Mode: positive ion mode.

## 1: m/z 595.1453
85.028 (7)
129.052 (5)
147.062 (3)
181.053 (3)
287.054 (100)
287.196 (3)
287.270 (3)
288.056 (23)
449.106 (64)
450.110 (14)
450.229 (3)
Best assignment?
Ion C30H27O13+, likely [M+H]+ of C30H26O13; structure open. Observed at 5.4 min.
Candidates for C30H26O13 [M+H]+, with the chance of each: Tiliroside, O=C(C=Cc1ccc(O)cc1)OCC1OC(Oc2c(-c3ccc(O)cc3)oc3cc(O)cc(O)c3c2=O)C(O)C(O)C1O (10%); buddlenoid A, O=C(C=Cc1ccc(O)cc1)OCC1OC(Oc2cc(O)c3c(=O)c(O)c(-c4ccc(O)cc4)oc3c2)C(O)C(O)C1O (5%); O=C(C=Cc1ccc(O)cc1)OCC1OC(Oc2cc3c(O)cc(=O)cc-3oc2-c2ccc(O)c(O)c2)C(O)C(O)C1O (4%); 7-O-(4-Hydroxycinnamoyl) astragalin, O=C(C=Cc1ccc(O)cc1)Oc1cc(O)c2c(=O)c(OC3OC(CO)C(O)C(O)C3O)c(-c3ccc(O)cc3)oc2c1 (3%); not listed (78%)

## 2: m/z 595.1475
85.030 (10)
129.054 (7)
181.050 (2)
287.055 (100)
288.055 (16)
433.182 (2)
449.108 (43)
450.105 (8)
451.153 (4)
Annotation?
Main product ions: 449.108 C21H21O11+, 287.055 C15H11O6+, 129.054 C6H9O3+, 85.030 C4H5O2+. Ion C30H27O13+, likely [M+H]+ of C30H26O13; structure open. Observed at 5.4 min.
Candidates for C30H26O13 [M+H]+, with the chance of each: Tiliroside, O=C(C=Cc1ccc(O)cc1)OCC1OC(Oc2c(-c3ccc(O)cc3)oc3cc(O)cc(O)c3c2=O)C(O)C(O)C1O (10%); buddlenoid A, O=C(C=Cc1ccc(O)cc1)OCC1OC(Oc2cc(O)c3c(=O)c(O)c(-c4ccc(O)cc4)oc3c2)C(O)C(O)C1O (5%); O=C(C=Cc1ccc(O)cc1)OCC1OC(Oc2cc3c(O)cc(=O)cc-3oc2-c2ccc(O)c(O)c2)C(O)C(O)C1O (4%); 7-O-(4-Hydroxycinnamoyl) astragalin, O=C(C=Cc1ccc(O)cc1)Oc1cc(O)c2c(=O)c(OC3OC(CO)C(O)C(O)C3O)c(-c3ccc(O)cc3)oc2c1 (3%); not listed (78%)

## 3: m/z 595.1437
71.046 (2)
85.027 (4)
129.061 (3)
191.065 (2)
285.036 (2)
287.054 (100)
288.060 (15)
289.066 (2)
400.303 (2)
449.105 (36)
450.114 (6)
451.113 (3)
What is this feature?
Fragment formulas: 287.054 C15H11O6+, 85.027 C4H5O2+. Ion C30H27O13+, likely [M+H]+ of C30H26O13; structure open. Observed at 5.4 min.
Candidates for C30H26O13 [M+H]+, with the chance of each: Tiliroside, O=C(C=Cc1ccc(O)cc1)OCC1OC(Oc2c(-c3ccc(O)cc3)oc3cc(O)cc(O)c3c2=O)C(O)C(O)C1O (10%); buddlenoid A, O=C(C=Cc1ccc(O)cc1)OCC1OC(Oc2cc(O)c3c(=O)c(O)c(-c4ccc(O)cc4)oc3c2)C(O)C(O)C1O (5%); O=C(C=Cc1ccc(O)cc1)OCC1OC(Oc2cc3c(O)cc(=O)cc-3oc2-c2ccc(O)c(O)c2)C(O)C(O)C1O (4%); 7-O-(4-Hydroxycinnamoyl) astragalin, O=C(C=Cc1ccc(O)cc1)Oc1cc(O)c2c(=O)c(OC3OC(CO)C(O)C(O)C3O)c(-c3ccc(O)cc3)oc2c1 (3%); not listed (78%)

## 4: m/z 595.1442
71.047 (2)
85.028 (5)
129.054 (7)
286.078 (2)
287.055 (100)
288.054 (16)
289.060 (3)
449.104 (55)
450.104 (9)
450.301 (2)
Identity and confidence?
Fragment formulas: 287.055 C15H11O6+, 129.054 C6H9O3+. Ion C30H27O13+, likely [M+H]+ of C30H26O13; structure open. Observed at 5.4 min.
Candidates for C30H26O13 [M+H]+, with the chance of each: Tiliroside, O=C(C=Cc1ccc(O)cc1)OCC1OC(Oc2c(-c3ccc(O)cc3)oc3cc(O)cc(O)c3c2=O)C(O)C(O)C1O (10%); buddlenoid A, O=C(C=Cc1ccc(O)cc1)OCC1OC(Oc2cc(O)c3c(=O)c(O)c(-c4ccc(O)cc4)oc3c2)C(O)C(O)C1O (5%); O=C(C=Cc1ccc(O)cc1)OCC1OC(Oc2cc3c(O)cc(=O)cc-3oc2-c2ccc(O)c(O)c2)C(O)C(O)C1O (4%); 7-O-(4-Hydroxycinnamoyl) astragalin, O=C(C=Cc1ccc(O)cc1)Oc1cc(O)c2c(=O)c(OC3OC(CO)C(O)C(O)C3O)c(-c3ccc(O)cc3)oc2c1 (3%); not listed (78%)

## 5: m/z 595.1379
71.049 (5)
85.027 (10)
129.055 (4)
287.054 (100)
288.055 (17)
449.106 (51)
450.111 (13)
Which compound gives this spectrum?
Fragments: 287.054 C15H11O6+, 85.027 C4H5O2+, 71.049 C4H7O+. Ion C30H27O13+, likely [M+H]+ of C30H26O13; structure open. Observed at 5.5 min.
Candidates for C30H26O13 [M+H]+, with the chance of each: Tiliroside, O=C(C=Cc1ccc(O)cc1)OCC1OC(Oc2c(-c3ccc(O)cc3)oc3cc(O)cc(O)c3c2=O)C(O)C(O)C1O (10%); buddlenoid A, O=C(C=Cc1ccc(O)cc1)OCC1OC(Oc2cc(O)c3c(=O)c(O)c(-c4ccc(O)cc4)oc3c2)C(O)C(O)C1O (5%); O=C(C=Cc1ccc(O)cc1)OCC1OC(Oc2cc3c(O)cc(=O)cc-3oc2-c2ccc(O)c(O)c2)C(O)C(O)C1O (4%); 7-O-(4-Hydroxycinnamoyl) astragalin, O=C(C=Cc1ccc(O)cc1)Oc1cc(O)c2c(=O)c(OC3OC(CO)C(O)C(O)C3O)c(-c3ccc(O)cc3)oc2c1 (3%); not listed (78%)

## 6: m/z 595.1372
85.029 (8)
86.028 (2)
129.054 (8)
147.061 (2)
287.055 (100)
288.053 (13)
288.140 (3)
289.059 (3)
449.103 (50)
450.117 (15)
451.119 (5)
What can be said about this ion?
Ion C30H27O13+, likely [M+H]+ of C30H26O13; structure open. Observed at 5.7 min.
Candidates for C30H26O13 [M+H]+, with the chance of each: Tiliroside, O=C(C=Cc1ccc(O)cc1)OCC1OC(Oc2c(-c3ccc(O)cc3)oc3cc(O)cc(O)c3c2=O)C(O)C(O)C1O (10%); buddlenoid A, O=C(C=Cc1ccc(O)cc1)OCC1OC(Oc2cc(O)c3c(=O)c(O)c(-c4ccc(O)cc4)oc3c2)C(O)C(O)C1O (5%); O=C(C=Cc1ccc(O)cc1)OCC1OC(Oc2cc3c(O)cc(=O)cc-3oc2-c2ccc(O)c(O)c2)C(O)C(O)C1O (4%); 7-O-(4-Hydroxycinnamoyl) astragalin, O=C(C=Cc1ccc(O)cc1)Oc1cc(O)c2c(=O)c(OC3OC(CO)C(O)C(O)C3O)c(-c3ccc(O)cc3)oc2c1 (3%); not listed (78%)

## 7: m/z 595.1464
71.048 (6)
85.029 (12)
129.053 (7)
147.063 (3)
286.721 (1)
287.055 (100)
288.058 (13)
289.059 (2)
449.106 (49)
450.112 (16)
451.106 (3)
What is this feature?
Assigned ions: 287.055 C15H11O6+, 129.053 C6H9O3+, 85.029 C4H5O2+, 71.048 C4H7O+. Ion C30H27O13+, likely [M+H]+ of C30H26O13; structure open. Observed at 5.7 min.
Candidates for C30H26O13 [M+H]+, with the chance of each: Tiliroside, O=C(C=Cc1ccc(O)cc1)OCC1OC(Oc2c(-c3ccc(O)cc3)oc3cc(O)cc(O)c3c2=O)C(O)C(O)C1O (10%); buddlenoid A, O=C(C=Cc1ccc(O)cc1)OCC1OC(Oc2cc(O)c3c(=O)c(O)c(-c4ccc(O)cc4)oc3c2)C(O)C(O)C1O (5%); O=C(C=Cc1ccc(O)cc1)OCC1OC(Oc2cc3c(O)cc(=O)cc-3oc2-c2ccc(O)c(O)c2)C(O)C(O)C1O (4%); 7-O-(4-Hydroxycinnamoyl) astragalin, O=C(C=Cc1ccc(O)cc1)Oc1cc(O)c2c(=O)c(OC3OC(CO)C(O)C(O)C3O)c(-c3ccc(O)cc3)oc2c1 (3%); not listed (78%)

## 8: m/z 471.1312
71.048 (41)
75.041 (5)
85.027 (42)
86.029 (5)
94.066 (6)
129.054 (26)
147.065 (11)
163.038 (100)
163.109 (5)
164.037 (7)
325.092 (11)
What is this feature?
Reads as metal adduct ion. Observed at 5.7 min.

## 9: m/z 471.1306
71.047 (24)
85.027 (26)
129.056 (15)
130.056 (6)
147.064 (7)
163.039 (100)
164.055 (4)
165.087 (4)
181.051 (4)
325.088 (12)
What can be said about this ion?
Reads as metal adduct ion. Observed at 5.7 min.

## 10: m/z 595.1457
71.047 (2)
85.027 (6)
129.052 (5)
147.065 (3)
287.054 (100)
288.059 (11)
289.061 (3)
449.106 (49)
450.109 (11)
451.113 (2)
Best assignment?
Main product ions: 287.054 C15H11O6+, 85.027 C4H5O2+. Ion C30H27O13+, likely [M+H]+ of C30H26O13; structure open. Observed at 5.7 min.
Candidates for C30H26O13 [M+H]+, with the chance of each: Tiliroside, O=C(C=Cc1ccc(O)cc1)OCC1OC(Oc2c(-c3ccc(O)cc3)oc3cc(O)cc(O)c3c2=O)C(O)C(O)C1O (10%); buddlenoid A, O=C(C=Cc1ccc(O)cc1)OCC1OC(Oc2cc(O)c3c(=O)c(O)c(-c4ccc(O)cc4)oc3c2)C(O)C(O)C1O (5%); O=C(C=Cc1ccc(O)cc1)OCC1OC(Oc2cc3c(O)cc(=O)cc-3oc2-c2ccc(O)c(O)c2)C(O)C(O)C1O (4%); 7-O-(4-Hydroxycinnamoyl) astragalin, O=C(C=Cc1ccc(O)cc1)Oc1cc(O)c2c(=O)c(OC3OC(CO)C(O)C(O)C3O)c(-c3ccc(O)cc3)oc2c1 (3%); not listed (78%)

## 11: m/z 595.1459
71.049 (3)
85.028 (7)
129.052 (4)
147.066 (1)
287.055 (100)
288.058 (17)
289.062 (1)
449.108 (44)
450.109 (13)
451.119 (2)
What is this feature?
Fragments: 449.108 C21H21O11+, 287.055 C15H11O6+. Ion C30H27O13+, likely [M+H]+ of C30H26O13; structure open. Observed at 5.8 min.
Candidates for C30H26O13 [M+H]+, with the chance of each: Tiliroside, O=C(C=Cc1ccc(O)cc1)OCC1OC(Oc2c(-c3ccc(O)cc3)oc3cc(O)cc(O)c3c2=O)C(O)C(O)C1O (10%); buddlenoid A, O=C(C=Cc1ccc(O)cc1)OCC1OC(Oc2cc(O)c3c(=O)c(O)c(-c4ccc(O)cc4)oc3c2)C(O)C(O)C1O (5%); O=C(C=Cc1ccc(O)cc1)OCC1OC(Oc2cc3c(O)cc(=O)cc-3oc2-c2ccc(O)c(O)c2)C(O)C(O)C1O (4%); 7-O-(4-Hydroxycinnamoyl) astragalin, O=C(C=Cc1ccc(O)cc1)Oc1cc(O)c2c(=O)c(OC3OC(CO)C(O)C(O)C3O)c(-c3ccc(O)cc3)oc2c1 (3%); not listed (78%)

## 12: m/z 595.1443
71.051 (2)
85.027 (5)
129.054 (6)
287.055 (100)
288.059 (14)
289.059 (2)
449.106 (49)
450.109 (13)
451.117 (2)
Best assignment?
Peaks explained: 287.055 C15H11O6+, 129.054 C6H9O3+, 85.027 C4H5O2+. Ion C30H27O13+, likely [M+H]+ of C30H26O13; structure open. Observed at 5.8 min.
Candidates for C30H26O13 [M+H]+, with the chance of each: Tiliroside, O=C(C=Cc1ccc(O)cc1)OCC1OC(Oc2c(-c3ccc(O)cc3)oc3cc(O)cc(O)c3c2=O)C(O)C(O)C1O (10%); buddlenoid A, O=C(C=Cc1ccc(O)cc1)OCC1OC(Oc2cc(O)c3c(=O)c(O)c(-c4ccc(O)cc4)oc3c2)C(O)C(O)C1O (5%); O=C(C=Cc1ccc(O)cc1)OCC1OC(Oc2cc3c(O)cc(=O)cc-3oc2-c2ccc(O)c(O)c2)C(O)C(O)C1O (4%); 7-O-(4-Hydroxycinnamoyl) astragalin, O=C(C=Cc1ccc(O)cc1)Oc1cc(O)c2c(=O)c(OC3OC(CO)C(O)C(O)C3O)c(-c3ccc(O)cc3)oc2c1 (3%); not listed (78%)

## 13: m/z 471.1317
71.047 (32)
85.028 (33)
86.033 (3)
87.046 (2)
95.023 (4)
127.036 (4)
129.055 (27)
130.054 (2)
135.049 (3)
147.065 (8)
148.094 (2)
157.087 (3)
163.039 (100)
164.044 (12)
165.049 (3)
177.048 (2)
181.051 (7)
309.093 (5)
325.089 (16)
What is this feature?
Reads as metal adduct ion. Observed at 5.9 min.

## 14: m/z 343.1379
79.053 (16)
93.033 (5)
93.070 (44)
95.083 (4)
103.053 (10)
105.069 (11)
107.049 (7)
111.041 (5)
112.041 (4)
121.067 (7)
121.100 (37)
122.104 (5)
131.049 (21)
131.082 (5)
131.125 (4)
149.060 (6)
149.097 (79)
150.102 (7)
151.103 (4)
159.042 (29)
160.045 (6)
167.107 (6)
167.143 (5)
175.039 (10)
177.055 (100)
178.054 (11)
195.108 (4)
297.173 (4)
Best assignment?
Fragment formulas: 177.055 C10H9O3+, 149.097 C10H13O+, 131.049 C9H7O+, 93.070 C7H9+. Ion formula probably C16H23O8+. Observed at 7.3 min.

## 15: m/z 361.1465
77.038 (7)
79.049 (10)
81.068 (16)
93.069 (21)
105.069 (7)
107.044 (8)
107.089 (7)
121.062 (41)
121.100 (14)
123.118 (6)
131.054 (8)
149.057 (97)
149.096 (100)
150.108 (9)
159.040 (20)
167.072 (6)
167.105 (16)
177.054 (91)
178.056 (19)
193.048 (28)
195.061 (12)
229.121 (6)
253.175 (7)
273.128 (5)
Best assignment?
Ion formula probably C16H25O9+. This ion alone may not settle the call. Observed at 7.4 min.

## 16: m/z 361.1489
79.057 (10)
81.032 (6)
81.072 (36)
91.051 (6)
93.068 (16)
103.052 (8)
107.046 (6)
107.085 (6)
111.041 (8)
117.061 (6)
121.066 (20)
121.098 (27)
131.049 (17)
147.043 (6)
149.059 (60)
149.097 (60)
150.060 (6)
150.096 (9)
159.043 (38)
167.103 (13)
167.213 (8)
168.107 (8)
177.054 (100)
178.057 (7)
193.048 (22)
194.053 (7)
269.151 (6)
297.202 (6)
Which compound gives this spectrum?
Ion formula probably C16H25O9+. This ion alone may not settle the call. Observed at 7.4 min.

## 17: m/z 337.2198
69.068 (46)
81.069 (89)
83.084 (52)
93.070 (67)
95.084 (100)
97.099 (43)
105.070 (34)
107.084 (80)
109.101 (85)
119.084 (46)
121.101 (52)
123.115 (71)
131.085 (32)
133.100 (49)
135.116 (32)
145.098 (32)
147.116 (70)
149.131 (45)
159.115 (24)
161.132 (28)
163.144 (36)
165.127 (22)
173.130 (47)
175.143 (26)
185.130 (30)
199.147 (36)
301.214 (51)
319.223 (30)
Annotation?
Ion formula probably C17H29N4O3+. This spectrum alone may not be enough to confirm it. Observed at 9.1 min.

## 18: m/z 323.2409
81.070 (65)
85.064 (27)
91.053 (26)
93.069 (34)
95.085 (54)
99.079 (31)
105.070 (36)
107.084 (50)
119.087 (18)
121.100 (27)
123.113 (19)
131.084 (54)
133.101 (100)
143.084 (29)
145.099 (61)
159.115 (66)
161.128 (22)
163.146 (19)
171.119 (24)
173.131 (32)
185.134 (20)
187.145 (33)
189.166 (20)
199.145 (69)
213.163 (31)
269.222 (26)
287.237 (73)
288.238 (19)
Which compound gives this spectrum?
Ion formula probably C16H35O6+. This spectrum alone may not be enough to confirm it. Observed at 10.4 min.

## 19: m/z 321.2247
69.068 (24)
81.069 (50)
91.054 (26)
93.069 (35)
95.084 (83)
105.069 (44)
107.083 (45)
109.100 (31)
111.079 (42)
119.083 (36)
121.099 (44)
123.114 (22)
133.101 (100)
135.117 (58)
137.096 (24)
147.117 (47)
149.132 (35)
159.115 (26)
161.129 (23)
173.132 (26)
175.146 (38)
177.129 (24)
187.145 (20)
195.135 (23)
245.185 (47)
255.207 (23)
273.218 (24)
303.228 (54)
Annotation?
Ion formula probably C16H33O6+. This spectrum alone may not be enough to confirm it. Observed at 11.6 min.

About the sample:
Organism: Eremophila enata
MS platform: micrOTOF-Q II
This injection: material: leaf extract; phylogenetic clade: h12; setting: eremean
Dataset: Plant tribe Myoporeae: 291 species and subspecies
